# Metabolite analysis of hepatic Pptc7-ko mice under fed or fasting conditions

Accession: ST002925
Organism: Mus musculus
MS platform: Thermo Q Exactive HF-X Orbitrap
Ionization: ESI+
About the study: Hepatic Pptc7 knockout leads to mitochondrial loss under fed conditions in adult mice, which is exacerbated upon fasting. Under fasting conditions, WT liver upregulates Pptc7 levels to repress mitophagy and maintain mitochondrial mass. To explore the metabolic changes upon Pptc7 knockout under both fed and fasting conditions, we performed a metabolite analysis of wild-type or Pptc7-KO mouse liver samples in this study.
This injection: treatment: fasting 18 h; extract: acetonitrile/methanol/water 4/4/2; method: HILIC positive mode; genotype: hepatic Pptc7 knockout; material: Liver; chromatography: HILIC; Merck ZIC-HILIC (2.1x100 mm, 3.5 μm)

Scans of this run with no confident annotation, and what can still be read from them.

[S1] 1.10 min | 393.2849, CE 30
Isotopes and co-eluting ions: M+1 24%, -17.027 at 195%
376.2589 ; intensité 100 C21H34N3O3+ (NH3 lost)
-> Tentatively CC(C)(C)C(=O)Nc1cc(NC(=O)C(C)(C)C)cc(NC(=O)C(C)(C)C)c1 (C21H33N3O3, [M+NH4]+). Class: Benzene and substituted derivatives. This scan alone may not settle the call. Estimated probability 0.55.
Candidates for C21H33N3O3 [M+NH4]+, with the chance of each: CC(C)(C)C(=O)Nc1cc(NC(=O)C(C)(C)C)cc(NC(=O)C(C)(C)C)c1: 0.55; none of these: 0.45

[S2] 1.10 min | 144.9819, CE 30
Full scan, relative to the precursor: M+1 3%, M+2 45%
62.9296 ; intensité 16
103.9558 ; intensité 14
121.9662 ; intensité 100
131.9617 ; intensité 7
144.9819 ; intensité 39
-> Reads as inorganic or metal-containing ion. Estimated probability 0.80.

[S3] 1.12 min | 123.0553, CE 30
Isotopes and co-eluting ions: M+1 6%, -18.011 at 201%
78.0343 ; intensité 1 C5H4N+ (CH3NO lost)
80.0500 ; intensité 15 C5H6N+ (HNCO lost)
96.0447 ; intensité 4 C5H6NO+ (HCN lost)
106.0290 ; intensité 2 C6H4NO+ (NH3 lost)
123.0554 ; intensité 100 C6H7N2O+ (precursor)
-> [M+H]+ of C6H6N2O; probably Nicotinamide, NC(=O)c1cccnc1 or a near isomer. Class: Pyridines and derivatives. Estimated probability 0.73.
Candidates for C6H6N2O [M+H]+, with the chance of each: Nicotinamide, NC(=O)c1cccnc1: 0.45; none of these: 0.55
